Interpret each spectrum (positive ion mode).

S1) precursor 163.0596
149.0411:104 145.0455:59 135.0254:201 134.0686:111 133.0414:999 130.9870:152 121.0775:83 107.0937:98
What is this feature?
Tentative composition C6H11O5+. A better scan would help confirm this. Much of the strong signal is not assigned to this ion. Retention 632 s.

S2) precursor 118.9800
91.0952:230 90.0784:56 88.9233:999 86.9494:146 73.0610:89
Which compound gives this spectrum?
Reads as inorganic or metal-containing ion. A better scan would help confirm this. Estimated probability 0.78. Retention 649 s.

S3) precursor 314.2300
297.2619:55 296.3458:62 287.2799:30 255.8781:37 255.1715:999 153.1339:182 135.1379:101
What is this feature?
Tentative composition C17H32NO4+. A better scan would help confirm this. Much of the strong signal is not assigned to this ion. Retention 652 s.

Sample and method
Instrument: LTQ Orbitrap Velos (Thermo Scientific)
Run type: pooled QC
Data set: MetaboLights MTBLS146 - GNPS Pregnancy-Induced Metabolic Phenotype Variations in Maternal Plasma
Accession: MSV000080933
